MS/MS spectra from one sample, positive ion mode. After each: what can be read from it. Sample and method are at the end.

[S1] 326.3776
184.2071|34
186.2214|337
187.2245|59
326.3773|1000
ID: [M]+ of C22H48N; a weak lead is Didecyl-dimethylammonium, CCCCCCCCCC[N+](C)(C)CCCCCCCCCC or something close to it. Likely class: Organonitrogen compounds. This scan alone may not settle the call. Estimated probability 0.54. tR 10.1 min.
Fragment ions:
  326.3773 = C22H48N+ (precursor)
  186.2214 = C12H28N+
  184.2071 = C12H26N+
Possible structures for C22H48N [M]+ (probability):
  Didecyl-dimethylammonium, CCCCCCCCCC[N+](C)(C)CCCCCCCCCC: 0.54
  not listed: 0.46

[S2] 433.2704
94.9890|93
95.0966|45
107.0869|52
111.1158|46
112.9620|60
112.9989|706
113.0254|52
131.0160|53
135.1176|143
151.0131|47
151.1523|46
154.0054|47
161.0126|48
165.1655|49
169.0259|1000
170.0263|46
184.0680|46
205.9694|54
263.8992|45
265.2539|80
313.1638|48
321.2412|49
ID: Ion formula probably C22H42O6P+. Estimated probability 0.71. tR 10.0 min.
Fragment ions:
  321.2412 = C20H33O3+
  265.2539 = C18H33O+
  169.0259 = C4H10O5P+
  135.1176 = C10H15+
  112.9989 = CH6O4P+
  111.1158 = C8H15+
  107.0869 = C8H11+
  94.9890 = CH4O3P+
Possible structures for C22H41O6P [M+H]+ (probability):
  CCCCCCCCC=CCCCCCCCC(=O)OCC1COP(=O)(OC)O1: 0.15
  not listed: 0.85

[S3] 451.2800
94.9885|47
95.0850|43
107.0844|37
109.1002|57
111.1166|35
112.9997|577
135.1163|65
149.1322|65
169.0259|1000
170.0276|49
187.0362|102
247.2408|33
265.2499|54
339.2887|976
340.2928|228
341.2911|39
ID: [M+H]+ of C22H43O7P; a weak lead is CCCCCCCCC=CCCCCCCCC(=O)OCC(O)COP(=O)(O)OC or something close to it. Likely class: Glycerophospholipids. Estimated probability 0.53. tR 10.1 min.
Fragment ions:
  339.2887 = C21H39O3+
  265.2499 = C18H33O+
  187.0362 = C4H12O6P+
  169.0259 = C4H10O5P+
  149.1322 = C11H17+
  135.1163 = C10H15+
  112.9997 = CH6O4P+
  109.1002 = C8H13+
  95.0850 = C7H11+
  94.9885 = CH4O3P+
Possible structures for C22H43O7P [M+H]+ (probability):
  CCCCCCCCC=CCCCCCCCC(=O)OCC(O)COP(=O)(O)OC: 0.53
  CCCCCCCCC=CCCCCCCCC(=O)OC(CO)COP(=O)(O)OC: 0.08
  not listed: 0.39

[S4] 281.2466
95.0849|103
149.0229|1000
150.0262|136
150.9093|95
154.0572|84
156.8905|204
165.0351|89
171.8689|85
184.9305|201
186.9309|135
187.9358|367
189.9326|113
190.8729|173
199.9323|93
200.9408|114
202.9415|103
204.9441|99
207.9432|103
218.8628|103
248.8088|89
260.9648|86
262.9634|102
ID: Ion formula probably C18H33O2+. This scan alone may not settle the call. Some main peaks are unassigned, so the spectrum may be mixed. tR 10.0 min.

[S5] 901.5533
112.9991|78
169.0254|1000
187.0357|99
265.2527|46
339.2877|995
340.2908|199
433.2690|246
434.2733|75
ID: C44H87O14P2+; most likely C22H43O7P as [2M+H]+. No structure assigned. Another ion of the same compound would help confirm this. Estimated probability 0.72. tR 10.1 min.
Fragment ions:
  339.2877 = C21H39O3+
  265.2527 = C18H33O+
  187.0357 = C4H12O6P+
  169.0254 = C4H10O5P+
  112.9991 = CH6O4P+

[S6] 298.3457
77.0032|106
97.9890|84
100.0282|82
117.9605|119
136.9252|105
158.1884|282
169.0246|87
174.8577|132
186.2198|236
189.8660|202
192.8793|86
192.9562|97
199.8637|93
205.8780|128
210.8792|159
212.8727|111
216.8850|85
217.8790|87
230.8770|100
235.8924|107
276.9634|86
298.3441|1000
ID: Ion formula probably C20H44N+. tR 9.3 min.

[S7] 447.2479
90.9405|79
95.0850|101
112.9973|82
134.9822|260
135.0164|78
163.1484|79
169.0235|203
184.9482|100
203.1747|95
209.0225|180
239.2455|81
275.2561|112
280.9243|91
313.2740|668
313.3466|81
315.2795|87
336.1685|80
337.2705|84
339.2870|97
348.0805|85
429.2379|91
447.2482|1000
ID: [M+Na]+ of C20H41O7P; a weak lead is CCCCCCCCCCCCCCCC(=O)OCC(O)COP(=O)(O)OC or something close to it. Likely class: Glycerophospholipids. Another ion of the same compound would help confirm this. Estimated probability 0.54. tR 9.8 min.
Fragment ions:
  447.2482 = C20H41NaO7P+ (precursor)
  429.2379 = C20H39NaO6P+
  339.2870 = C19H40NaO3+
  337.2705 = C19H38NaO3+
  313.2740 = C19H37O3+
  275.2561 = C16H35O3+
  163.1484 = C12H19+
  135.0164 = C2H9NaO3P+
  95.0850 = C7H11+

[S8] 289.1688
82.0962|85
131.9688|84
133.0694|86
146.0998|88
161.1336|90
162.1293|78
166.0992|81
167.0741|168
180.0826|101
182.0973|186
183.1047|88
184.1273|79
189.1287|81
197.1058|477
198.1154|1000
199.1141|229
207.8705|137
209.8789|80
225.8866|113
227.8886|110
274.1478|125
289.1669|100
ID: [M+H]+ of C20H20N2; a weak lead is DTPD, Cc1ccccc1Nc1ccc(Nc2ccccc2C)cc1 or something close to it. Estimated probability 0.63. tR 9.9 min.
Fragment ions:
  289.1669 = C20H21N2+ (precursor)
  197.1058 = C13H13N2+
  182.0973 = C13H12N+
  161.1336 = C12H17+
Possible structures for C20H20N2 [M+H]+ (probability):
  DTPD, Cc1ccccc1Nc1ccc(Nc2ccccc2C)cc1: 0.47
  Cc1ccc(Nc2ccc(Nc3ccccc3C)cc2)cc1: 0.08
  1-N,2-N-bis(2-methylphenyl)benzene-1,2-diamine, Cc1ccccc1Nc1ccccc1Nc1ccccc1C: 0.06
  1-N,2-N-bis(4-methylphenyl)benzene-1,2-diamine, Cc1ccc(Nc2ccccc2Nc2ccc(C)cc2)cc1: 0.03
  not listed: 0.36

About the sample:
Organism or sample type: Homo sapiens
MS platform: maXis
Material: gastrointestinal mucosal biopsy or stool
Method: aqueous extract, maXis
Dataset: Human dataset
